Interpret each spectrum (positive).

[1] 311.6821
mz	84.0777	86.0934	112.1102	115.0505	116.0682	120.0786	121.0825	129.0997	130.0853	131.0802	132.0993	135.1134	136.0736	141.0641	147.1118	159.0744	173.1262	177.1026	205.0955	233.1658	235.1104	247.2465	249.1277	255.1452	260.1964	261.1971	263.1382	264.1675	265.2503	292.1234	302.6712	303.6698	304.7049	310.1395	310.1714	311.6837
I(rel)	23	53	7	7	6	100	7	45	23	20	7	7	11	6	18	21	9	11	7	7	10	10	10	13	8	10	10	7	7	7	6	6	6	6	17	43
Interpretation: Unknown. Observed at 2.3 min.

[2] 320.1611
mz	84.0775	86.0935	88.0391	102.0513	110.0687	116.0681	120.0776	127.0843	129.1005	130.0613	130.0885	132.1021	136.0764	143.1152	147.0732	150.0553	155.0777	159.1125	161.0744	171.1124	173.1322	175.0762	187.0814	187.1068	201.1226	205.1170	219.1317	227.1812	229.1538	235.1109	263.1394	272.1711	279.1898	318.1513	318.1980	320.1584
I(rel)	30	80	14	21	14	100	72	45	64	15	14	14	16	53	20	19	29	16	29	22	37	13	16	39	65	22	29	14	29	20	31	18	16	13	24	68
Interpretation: Ion formula C16H22N3O4+; adduct and structure open. This scan alone may not settle the call. Observed at 2.3 min.

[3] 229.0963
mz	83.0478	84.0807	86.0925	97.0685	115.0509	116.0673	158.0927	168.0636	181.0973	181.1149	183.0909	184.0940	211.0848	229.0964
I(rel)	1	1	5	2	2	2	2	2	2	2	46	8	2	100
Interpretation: [M+H]+ of C13H12N2O2; best candidate, uncertain: CC1=NC(C(=O)O)Cc2c1[nH]c1ccccc21. This scan alone may not settle the call. Observed at 2.3 min.
Ranked candidates for C13H12N2O2 [M+H]+: CC1=NC(C(=O)O)Cc2c1[nH]c1ccccc21 (0.67); not listed (0.33)
Annotated peaks: 229.0964 precursor; 211.0848 C13H11N2O+ (H2O lost); 183.0909 C12H11N2+ (CH2O2 lost)

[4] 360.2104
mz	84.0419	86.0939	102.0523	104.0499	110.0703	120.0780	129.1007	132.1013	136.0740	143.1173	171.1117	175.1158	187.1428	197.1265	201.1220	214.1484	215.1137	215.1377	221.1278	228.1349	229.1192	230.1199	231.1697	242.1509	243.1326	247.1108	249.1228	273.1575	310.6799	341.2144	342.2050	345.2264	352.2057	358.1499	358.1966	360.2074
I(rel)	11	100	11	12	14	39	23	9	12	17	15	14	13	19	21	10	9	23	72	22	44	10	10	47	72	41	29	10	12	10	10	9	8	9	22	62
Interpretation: By mass alone: 110.0703 C5H8N3+, 104.0499 C7H6N+. Observed at 2.3 min.

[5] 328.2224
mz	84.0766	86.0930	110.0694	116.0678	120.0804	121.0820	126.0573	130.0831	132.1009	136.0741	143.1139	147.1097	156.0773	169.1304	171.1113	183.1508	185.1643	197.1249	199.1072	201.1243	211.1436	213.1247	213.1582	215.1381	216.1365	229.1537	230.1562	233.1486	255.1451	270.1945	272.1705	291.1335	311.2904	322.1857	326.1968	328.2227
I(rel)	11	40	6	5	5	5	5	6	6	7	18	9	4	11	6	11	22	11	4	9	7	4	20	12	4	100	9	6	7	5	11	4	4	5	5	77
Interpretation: Ion C16H30N3O4+, likely [M+H]+ of C16H29N3O4; structure open. Class: Carboxylic acids and derivatives. Observed at 2.3 min.
Ranked candidates for C16H29N3O4 [M+H]+: Diprotin B, CC(C)CC(NC(=O)C1CCCN1C(=O)C(N)C(C)C)C(=O)O (0.22); CCC(C)C(NC(=O)C1CCCN1C(=O)C(N)C(C)C)C(=O)O (0.17); Val-Ile-Pro, CCC(C)C(NC(=O)C(N)C(C)C)C(=O)N1CCCC1C(=O)O (0.05); Val-Leu-Pro, CC(C)CC(NC(=O)C(N)C(C)C)C(=O)N1CCCC1C(=O)O (0.04); not listed (0.52)
Annotated peaks: 328.2227 precursor; 233.1486 C10H21N2O4+ (C6H9N lost); 229.1537 C11H21N2O3+ (C5H9NO lost); 216.1365 C14H18NO+ (C2H12N2O3 lost); 215.1381 C10H19N2O3+ (C6H11NO lost); 213.1582 C11H21N2O2+ (C5H9NO2 lost); 211.1436 C11H19N2O2+ (C5H11NO2 lost); 199.1072 C9H15N2O3+ (C7H15NO lost); 185.1643 C10H21N2O+ (C6H9NO3 lost); 171.1113 C8H15N2O2+ (C8H15NO2 lost); 136.0741 C8H10NO+ (C8H20N2O3 lost); 132.1009 C6H14NO2+ (C10H16N2O2 lost); 120.0804 C8H10N+

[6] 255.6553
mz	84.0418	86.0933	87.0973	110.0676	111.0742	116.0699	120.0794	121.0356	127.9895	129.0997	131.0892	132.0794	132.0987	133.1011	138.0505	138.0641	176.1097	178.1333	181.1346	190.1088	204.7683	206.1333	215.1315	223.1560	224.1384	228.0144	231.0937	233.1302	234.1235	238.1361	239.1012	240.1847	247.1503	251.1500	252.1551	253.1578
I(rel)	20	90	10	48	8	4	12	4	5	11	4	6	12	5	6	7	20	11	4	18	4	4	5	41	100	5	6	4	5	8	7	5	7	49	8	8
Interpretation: Unknown. Observed at 2.4 min.

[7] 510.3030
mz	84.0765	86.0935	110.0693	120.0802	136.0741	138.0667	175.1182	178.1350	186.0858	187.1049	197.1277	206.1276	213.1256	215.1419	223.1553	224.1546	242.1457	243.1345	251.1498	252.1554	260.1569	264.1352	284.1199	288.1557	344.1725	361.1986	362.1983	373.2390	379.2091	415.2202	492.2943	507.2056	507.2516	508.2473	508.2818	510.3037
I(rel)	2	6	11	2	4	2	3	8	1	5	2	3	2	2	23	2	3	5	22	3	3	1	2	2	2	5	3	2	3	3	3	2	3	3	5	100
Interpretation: Ion C23H40N7O6+, likely [M+H]+ of C23H39N7O6; structure open. Observed at 2.4 min.
Annotated peaks: 510.3037 precursor; 415.2202 C21H29N5O4+•; 251.1498 C12H19N4O2+; 243.1345 C12H15N6+; 242.1457 C6H20N5O5+; 223.1553 C11H19N4O+; 215.1419 C15H19O+; 213.1256 C15H17O+; 206.1276 C11H16N3O+; 197.1277 C10H17N2O2+; 186.0858 C7H12N3O3+; 178.1350 C12H18O+•; 175.1182 C6H15N4O2+; 120.0802 C8H10N+

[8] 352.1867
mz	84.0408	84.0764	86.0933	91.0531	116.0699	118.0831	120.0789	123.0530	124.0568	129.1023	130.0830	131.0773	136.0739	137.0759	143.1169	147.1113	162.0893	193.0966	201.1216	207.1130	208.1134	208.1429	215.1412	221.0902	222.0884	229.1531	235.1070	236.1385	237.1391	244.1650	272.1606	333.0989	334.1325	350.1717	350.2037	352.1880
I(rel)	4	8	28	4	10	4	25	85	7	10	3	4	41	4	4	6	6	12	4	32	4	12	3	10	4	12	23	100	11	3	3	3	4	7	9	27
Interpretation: Tentative composition C17H26N3O5+. Observed at 2.4 min.
Annotated peaks: 352.1880 precursor; 236.1385 C12H18N3O2+ (C5H8O3 lost); 235.1070 C12H15N2O3+ (C5H11NO2 lost); 229.1531 C11H21N2O3+ (C6H5NO2 lost); 221.0902 C11H13N2O3+ (C6H13NO2 lost); 208.1429 C11H18N3O+ (C6H8O4 lost); 207.1130 C11H15N2O2+ (C6H11NO3 lost); 201.1216 C9H17N2O3+ (C8H9NO2 lost); 193.0966 C10H13N2O2+ (C7H13NO3 lost); 147.1113 C6H15N2O2+; 129.1023 C6H13N2O+; 116.0699 C5H10NO2+; 91.0531 C7H7+

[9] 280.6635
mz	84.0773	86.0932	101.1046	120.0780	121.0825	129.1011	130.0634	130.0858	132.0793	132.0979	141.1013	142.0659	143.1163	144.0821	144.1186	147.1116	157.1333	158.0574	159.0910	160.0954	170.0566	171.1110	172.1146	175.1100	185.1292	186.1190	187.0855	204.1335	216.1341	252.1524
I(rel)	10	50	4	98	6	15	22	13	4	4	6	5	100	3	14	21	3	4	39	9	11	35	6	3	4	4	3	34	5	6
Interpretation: Not annotated. Observed at 2.4 min.

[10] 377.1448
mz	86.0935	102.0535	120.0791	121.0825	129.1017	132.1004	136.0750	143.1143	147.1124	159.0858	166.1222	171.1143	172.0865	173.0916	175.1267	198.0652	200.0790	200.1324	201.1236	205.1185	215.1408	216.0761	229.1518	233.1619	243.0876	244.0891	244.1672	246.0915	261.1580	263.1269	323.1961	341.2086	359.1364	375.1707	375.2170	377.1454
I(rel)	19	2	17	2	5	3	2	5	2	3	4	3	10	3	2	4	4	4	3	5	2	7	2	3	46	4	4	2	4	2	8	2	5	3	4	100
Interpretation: [M+H]+ of C17H20N4O6; best candidate, uncertain: Riboflavin, Cc1cc2nc3c(=O)[nH]c(=O)nc-3n(CC(O)C(O)C(O)CO)c2cc1C. Class: Pteridines and derivatives. Observed at 2.4 min.
Ranked candidates for C17H20N4O6 [M+H]+: Riboflavin, Cc1cc2nc3c(=O)[nH]c(=O)nc-3n(CC(O)C(O)C(O)CO)c2cc1C (0.56); Cc1ccc2c(nc3c(=O)[nH]c(=O)nc-3n2CC(O)C(O)C(O)CO)c1C (0.08); not listed (0.36)
Annotated peaks: 377.1454 precursor; 261.1580 C15H21N2O2+ (C2N2O4 lost); 243.0876 C12H11N4O2+ (C5H10O4 lost); 216.0761 C11H10N3O2+ (C6H11NO4 lost); 201.1236 C9H17N2O3+ (C8H4N2O3 lost); 198.0652 C11H8N3O+ (C6H13NO5 lost); 172.0865 C10H10N3+; 166.1222 C10H16NO+; 147.1124 C6H15N2O2+; 136.0750 C8H10NO+; 132.1004 C6H14NO2+; 129.1017 C6H13N2O+

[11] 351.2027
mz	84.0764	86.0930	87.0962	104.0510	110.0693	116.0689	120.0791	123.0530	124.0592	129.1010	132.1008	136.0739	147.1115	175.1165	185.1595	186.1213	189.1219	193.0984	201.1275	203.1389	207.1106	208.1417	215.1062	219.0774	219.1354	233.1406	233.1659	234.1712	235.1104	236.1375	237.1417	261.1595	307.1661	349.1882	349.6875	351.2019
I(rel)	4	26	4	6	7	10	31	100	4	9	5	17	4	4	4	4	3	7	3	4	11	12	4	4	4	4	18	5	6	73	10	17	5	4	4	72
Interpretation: Ion C17H27N4O4+, likely [M+H]+ of C17H26N4O4; structure open. This scan alone may not settle the call. Observed at 2.4 min.
Annotated peaks: 351.2019 precursor; 261.1595 C15H21N2O2+ (C2H6N2O2 lost); 236.1375 C12H18N3O2+ (C5H9NO2 lost); 215.1062 C14H15O2+ (C3H12N4O2 lost); 207.1106 C11H15N2O2+ (C6H12N2O2 lost); 136.0739 C6H8N4+•; 132.1008 C6H14NO2+; 129.1010 C6H13N2O+

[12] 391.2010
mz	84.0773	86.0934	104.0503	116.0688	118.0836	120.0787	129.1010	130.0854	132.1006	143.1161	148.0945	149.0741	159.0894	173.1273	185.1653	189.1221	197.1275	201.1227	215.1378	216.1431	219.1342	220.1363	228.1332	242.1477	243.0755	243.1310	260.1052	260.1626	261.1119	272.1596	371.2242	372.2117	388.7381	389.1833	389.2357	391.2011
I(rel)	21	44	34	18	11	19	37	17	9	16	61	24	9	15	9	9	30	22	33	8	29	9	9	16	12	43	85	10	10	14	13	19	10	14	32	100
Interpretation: Ion C16H31N4O5S+, likely [M+H]+ of C16H30N4O5S; structure open. Observed at 2.5 min.
Ranked candidates for C16H30N4O5S [M+H]+: Met-Gln-Leu, CSCCC(N)C(=O)NC(CCC(N)=O)C(=O)NC(CC(C)C)C(=O)O (0.06); Met-Gln-Ile, CCC(C)C(NC(=O)C(CCC(N)=O)NC(=O)C(N)CCSC)C(=O)O (0.05); not listed (0.89)
Annotated peaks: 391.2011 precursor; 272.1596 C12H22N3O4+ (C4H9NOS lost); 260.1626 C14H20N4O+•; 260.1052 C10H18N3O3S+ (C6H13NO2 lost); 243.0755 C5H15N4O5S+ (C11H16 lost); 242.1477 C11H20N3O3+ (C5H11NO2S lost); 228.1332 C10H18N3O3+ (C6H13NO2S lost); 219.1342 C9H19N2O4+ (C7H12N2OS lost); 215.1378 C10H19N2O3+ (C6H12N2O2S lost); 201.1227 C9H17N2O3+ (C7H14N2O2S lost); 197.1275 C10H17N2O2+ (C6H14N2O3S lost); 189.1221 C8H17N2O3+; 173.1273 C8H17N2O2+; 149.0741 C5H13N2OS+; 132.1006 C6H14NO2+; 130.0854 C6H12NO2+; 129.1010 C6H13N2O+

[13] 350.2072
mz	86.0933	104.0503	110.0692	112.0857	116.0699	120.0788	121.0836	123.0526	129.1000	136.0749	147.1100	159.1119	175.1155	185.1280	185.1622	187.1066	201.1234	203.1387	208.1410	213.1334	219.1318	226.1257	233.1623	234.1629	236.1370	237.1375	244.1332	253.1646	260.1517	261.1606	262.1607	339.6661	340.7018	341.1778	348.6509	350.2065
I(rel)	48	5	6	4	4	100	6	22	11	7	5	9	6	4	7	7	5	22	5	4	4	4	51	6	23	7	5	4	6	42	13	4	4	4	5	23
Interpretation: Ion C18H28N3O4+, likely [M+H]+ of C18H27N3O4; structure open. Observed at 2.5 min.

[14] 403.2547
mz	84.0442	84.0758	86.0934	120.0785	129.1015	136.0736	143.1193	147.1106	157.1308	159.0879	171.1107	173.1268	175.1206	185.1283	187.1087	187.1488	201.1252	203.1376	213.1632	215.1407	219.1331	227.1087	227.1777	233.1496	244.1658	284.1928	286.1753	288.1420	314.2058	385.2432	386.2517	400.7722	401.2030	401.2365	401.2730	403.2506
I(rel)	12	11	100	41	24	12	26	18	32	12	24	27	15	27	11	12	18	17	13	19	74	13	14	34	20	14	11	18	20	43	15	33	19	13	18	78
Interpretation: Ion C18H35N4O6+, likely [M+H]+ of C18H34N4O6; structure open. Observed at 2.5 min.
Annotated peaks: 403.2506 precursor; 386.2517 C18H34N4O5+•; 385.2432 C18H33N4O5+ (H2O lost); 314.2058 C15H28N3O4+ (C3H7NO2 lost); 288.1420 C13H22NO6+ (C5H13N3 lost); 286.1753 C13H24N3O4+ (C5H11NO2 lost); 233.1496 C10H21N2O4+ (C8H14N2O2 lost); 219.1331 C9H19N2O4+ (C9H16N2O2 lost); 215.1407 C13H17N3+•; 213.1632 C16H21+ (C2H14N4O6 lost); 203.1376 C9H19N2O3+; 201.1252 C12H15N3+•; 187.1087 C11H13N3+•; 185.1283 C9H17N2O2+; 173.1268 C8H17N2O2+; 136.0736 C6H8N4+•; 129.1015 C6H13N2O+; 84.0442 C4H6NO+

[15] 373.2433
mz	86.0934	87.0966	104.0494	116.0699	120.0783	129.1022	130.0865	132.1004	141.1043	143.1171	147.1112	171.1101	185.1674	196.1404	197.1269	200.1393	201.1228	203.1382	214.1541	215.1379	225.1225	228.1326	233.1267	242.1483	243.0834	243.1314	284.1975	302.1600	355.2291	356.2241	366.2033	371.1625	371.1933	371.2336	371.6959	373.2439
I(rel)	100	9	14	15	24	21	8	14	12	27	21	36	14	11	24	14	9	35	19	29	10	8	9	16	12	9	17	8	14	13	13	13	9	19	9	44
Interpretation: Tentative composition C17H33N4O5+. This scan alone may not settle the call. Observed at 2.5 min.
Annotated peaks: 373.2439 precursor; 243.1314 C11H19N2O4+ (C6H14N2O lost); 243.0834 C9H13N3O5+•; 242.1483 C11H20N3O3+ (C6H13NO2 lost); 228.1326 C10H18N3O3+ (C7H15NO2 lost); 225.1225 C11H17N2O3+ (C6H16N2O2 lost); 215.1379 C10H19N2O3+ (C7H14N2O2 lost); 214.1541 C10H20N3O2+ (C7H13NO3 lost); 203.1382 C9H19N2O3+ (C8H14N2O2 lost); 201.1228 C9H17N2O3+ (C8H16N2O2 lost); 200.1393 C9H18N3O2+ (C8H15NO3 lost); 197.1269 C10H17N2O2+ (C7H16N2O3 lost); 147.1112 C6H15N2O2+; 143.1171 C7H15N2O+; 130.0865 C6H12NO2+; 129.1022 C6H13N2O+; 116.0699 C5H10NO2+; 104.0494 C7H6N+

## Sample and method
Source: Mus musculus
Mass spectrometer: maXis
Preparation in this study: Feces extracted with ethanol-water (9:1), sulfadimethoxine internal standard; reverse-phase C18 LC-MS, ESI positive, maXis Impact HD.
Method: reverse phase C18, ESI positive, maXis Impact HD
Material: feces
Treatment: high-fat diet
Genotype: Iga knockout
Strain: C57Bl/6
Extract: ethanol-water (9:1)
Time: 11 months
Antibiotics: none
Health: NASH, HCC, no IgA
Data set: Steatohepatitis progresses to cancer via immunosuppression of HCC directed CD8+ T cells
